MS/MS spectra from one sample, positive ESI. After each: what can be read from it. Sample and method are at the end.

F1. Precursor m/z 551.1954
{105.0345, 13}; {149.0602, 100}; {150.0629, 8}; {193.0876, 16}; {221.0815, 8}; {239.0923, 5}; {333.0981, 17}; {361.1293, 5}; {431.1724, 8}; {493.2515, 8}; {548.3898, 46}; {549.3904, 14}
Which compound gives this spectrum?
Ion C30H31O10+, likely [M+H]+ of C30H30O10; structure open. Elutes at 395 s.
Possible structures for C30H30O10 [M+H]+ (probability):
O=C(OCCOCCOC(=O)c1ccccc1C(=O)OCCOCCOC(=O)c1ccccc1)c1ccccc1 (in silico), p=0.19
none of these, p=0.81
Peak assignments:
m/z 431.1724 C23H27O8+ (loss of C7H4O2)
m/z 361.1293 C19H21O7+ (loss of C11H10O3)
m/z 333.0981 C17H17O7+
m/z 239.0923 C12H15O5+
m/z 221.0815 C12H13O4+
m/z 193.0876 C11H13O3+
m/z 149.0602 C9H9O2+
m/z 105.0345 C7H5O+

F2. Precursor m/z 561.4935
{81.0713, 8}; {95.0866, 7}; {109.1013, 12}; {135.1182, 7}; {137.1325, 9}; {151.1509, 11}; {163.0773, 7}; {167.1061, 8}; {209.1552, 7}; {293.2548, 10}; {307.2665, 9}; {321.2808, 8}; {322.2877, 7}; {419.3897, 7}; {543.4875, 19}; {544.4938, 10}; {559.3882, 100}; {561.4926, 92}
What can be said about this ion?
Best ion formula, uncertain: C36H65O4+. A better scan would help confirm this. Elutes at 396 s.

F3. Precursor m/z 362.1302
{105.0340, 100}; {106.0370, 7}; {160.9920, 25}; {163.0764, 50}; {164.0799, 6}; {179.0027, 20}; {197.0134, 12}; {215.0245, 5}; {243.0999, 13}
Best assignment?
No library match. Formula: undetermined. Elutes at 399 s.

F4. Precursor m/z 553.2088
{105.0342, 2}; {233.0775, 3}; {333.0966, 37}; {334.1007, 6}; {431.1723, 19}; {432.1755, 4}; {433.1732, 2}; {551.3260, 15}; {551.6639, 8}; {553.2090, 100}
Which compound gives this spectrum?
Best ion formula, uncertain: C28H34NaO10+. A better scan would help confirm this. Elutes at 400 s.
Possible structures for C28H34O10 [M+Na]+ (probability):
bis[2-(2-benzoyloxyethoxy)ethyl] hexanedioate, O=C(CCCCC(=O)OCCOCCOC(=O)c1ccccc1)OCCOCCOC(=O)c1ccccc1, p=0.34
none of these, p=0.66
Peak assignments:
m/z 553.2090 C28H34NaO10+ (precursor)
m/z 431.1723 C23H27O8+ (loss of C5H7NaO2)
m/z 233.0775 C11H14NaO4+
m/z 105.0342 C7H5O+

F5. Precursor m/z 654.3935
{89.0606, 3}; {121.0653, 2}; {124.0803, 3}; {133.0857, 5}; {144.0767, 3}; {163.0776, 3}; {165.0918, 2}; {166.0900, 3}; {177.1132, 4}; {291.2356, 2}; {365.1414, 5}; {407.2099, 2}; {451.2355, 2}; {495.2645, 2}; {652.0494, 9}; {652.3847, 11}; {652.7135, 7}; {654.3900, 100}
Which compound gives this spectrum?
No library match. Formula: undetermined. By mass alone: 89.0606 C4H9O2+. Possible markers: 89.0606 (polyethylene glycol unit). Elutes at 401 s.

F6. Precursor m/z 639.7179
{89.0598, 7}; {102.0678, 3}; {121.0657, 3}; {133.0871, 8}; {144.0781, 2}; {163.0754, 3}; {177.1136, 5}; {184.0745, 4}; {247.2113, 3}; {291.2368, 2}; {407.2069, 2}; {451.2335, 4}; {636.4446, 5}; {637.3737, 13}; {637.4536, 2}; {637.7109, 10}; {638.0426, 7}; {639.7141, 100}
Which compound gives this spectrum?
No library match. Formula: undetermined. By mass alone: 89.0598 C4H9O2+. Possible markers: 89.0598 (polyethylene glycol unit). Elutes at 401 s.

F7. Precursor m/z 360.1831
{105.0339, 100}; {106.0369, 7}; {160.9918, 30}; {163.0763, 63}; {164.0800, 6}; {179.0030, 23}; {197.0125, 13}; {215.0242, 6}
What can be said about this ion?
Best ion formula, uncertain: C20H26NO5+. This ion alone may not settle the call. Elutes at 402 s.
Peak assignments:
m/z 163.0763 C10H11O2+ (loss of C10H15NO3)
m/z 105.0339 C7H5O+

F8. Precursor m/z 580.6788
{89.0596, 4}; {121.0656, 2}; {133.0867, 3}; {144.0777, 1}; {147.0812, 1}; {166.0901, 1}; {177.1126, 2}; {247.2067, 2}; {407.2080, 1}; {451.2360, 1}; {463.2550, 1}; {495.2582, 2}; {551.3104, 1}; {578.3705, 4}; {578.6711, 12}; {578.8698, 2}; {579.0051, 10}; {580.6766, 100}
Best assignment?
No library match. Formula: undetermined. By mass alone: 89.0596 C4H9O2+. Possible markers: 89.0596 (polyethylene glycol unit). Elutes at 404 s.

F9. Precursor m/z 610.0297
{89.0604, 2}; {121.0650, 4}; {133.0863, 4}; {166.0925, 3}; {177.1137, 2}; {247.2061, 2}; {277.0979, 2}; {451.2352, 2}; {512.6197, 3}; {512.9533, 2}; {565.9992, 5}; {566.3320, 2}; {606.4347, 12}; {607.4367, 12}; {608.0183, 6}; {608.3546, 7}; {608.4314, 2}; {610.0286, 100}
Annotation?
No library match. Formula: undetermined. By mass alone: 89.0604 C4H9O2+. Possible markers: 89.0604 (polyethylene glycol unit). Elutes at 405 s.

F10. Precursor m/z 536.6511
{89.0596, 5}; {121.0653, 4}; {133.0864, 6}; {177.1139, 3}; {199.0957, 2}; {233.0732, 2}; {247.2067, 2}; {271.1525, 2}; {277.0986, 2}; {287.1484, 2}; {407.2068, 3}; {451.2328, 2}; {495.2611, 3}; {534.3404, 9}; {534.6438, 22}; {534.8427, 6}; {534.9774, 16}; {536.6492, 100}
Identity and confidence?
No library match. Formula: undetermined. By mass alone: 89.0596 C4H9O2+. Possible markers: 89.0596 (polyethylene glycol unit). Elutes at 405 s.

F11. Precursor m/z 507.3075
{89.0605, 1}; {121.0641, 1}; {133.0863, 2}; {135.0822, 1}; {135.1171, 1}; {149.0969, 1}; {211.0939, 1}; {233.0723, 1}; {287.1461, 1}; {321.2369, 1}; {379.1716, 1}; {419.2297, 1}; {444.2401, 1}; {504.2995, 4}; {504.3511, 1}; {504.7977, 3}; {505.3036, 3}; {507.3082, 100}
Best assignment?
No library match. Formula: undetermined. By mass alone: 135.1171 C10H15+, 89.0605 C4H9O2+. Possible markers: 89.0605 (polyethylene glycol unit). Elutes at 414 s.

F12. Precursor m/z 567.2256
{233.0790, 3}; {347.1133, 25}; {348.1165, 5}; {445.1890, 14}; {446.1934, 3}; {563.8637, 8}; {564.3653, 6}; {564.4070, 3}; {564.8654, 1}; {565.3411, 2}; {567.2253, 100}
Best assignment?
Best ion formula, uncertain: C29H36NaO10+. A better scan would help confirm this. Elutes at 416 s.
Peak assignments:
m/z 567.2253 C29H36NaO10+ (precursor)
m/z 445.1890 C24H29O8+ (loss of C5H7NaO2)

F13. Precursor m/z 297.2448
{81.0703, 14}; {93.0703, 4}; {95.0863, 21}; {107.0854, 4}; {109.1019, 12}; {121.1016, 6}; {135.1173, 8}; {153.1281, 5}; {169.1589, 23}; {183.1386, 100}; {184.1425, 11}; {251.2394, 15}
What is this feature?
Best ion formula, uncertain: C18H33O3+. Elutes at 417 s.
Peak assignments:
m/z 251.2394 C17H31O+ (loss of CH2O2)
m/z 183.1386 C11H19O2+ (loss of C7H14O)
m/z 169.1589 C11H21O+ (loss of C7H12O2)
m/z 153.1281 C10H17O+ (loss of C8H16O2)
m/z 135.1173 C10H15+ (loss of C8H18O3)
m/z 121.1016 C9H13+ (loss of C9H20O3)
m/z 109.1019 C8H13+ (loss of C10H20O3)
m/z 107.0854 C8H11+ (loss of C10H22O3)
m/z 95.0863 C7H11+
m/z 93.0703 C7H9+
m/z 81.0703 C6H9+

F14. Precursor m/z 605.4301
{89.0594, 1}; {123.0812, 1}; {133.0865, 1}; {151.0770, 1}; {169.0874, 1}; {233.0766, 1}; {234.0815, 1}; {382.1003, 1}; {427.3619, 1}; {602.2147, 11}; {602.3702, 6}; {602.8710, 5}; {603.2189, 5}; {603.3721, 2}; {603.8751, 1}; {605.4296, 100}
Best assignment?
Best ion formula, uncertain: C32H61O10+. This ion alone may not settle the call. Elutes at 419 s.

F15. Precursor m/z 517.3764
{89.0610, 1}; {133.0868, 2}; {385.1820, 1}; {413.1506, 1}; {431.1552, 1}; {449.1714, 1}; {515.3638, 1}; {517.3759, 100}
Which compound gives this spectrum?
Best ion formula, uncertain: C26H54NaO8+. A better scan would help confirm this. Elutes at 421 s.

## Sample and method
Sample origin: Homo sapiens
MS platform: maXis
Preparation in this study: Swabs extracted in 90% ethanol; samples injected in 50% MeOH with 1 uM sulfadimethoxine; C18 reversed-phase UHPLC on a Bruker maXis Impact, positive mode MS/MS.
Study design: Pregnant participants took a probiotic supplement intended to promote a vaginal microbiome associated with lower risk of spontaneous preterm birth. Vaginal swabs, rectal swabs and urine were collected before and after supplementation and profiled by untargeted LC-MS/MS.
Sample: treatment: after probiotic supplement; clinical group: pregnant; material: rectal swab; method: C18 RP-UHPLC, positive, Bruker maXis Impact
Title: Seed - Probiotic Supplement During Pregnancy
Keywords: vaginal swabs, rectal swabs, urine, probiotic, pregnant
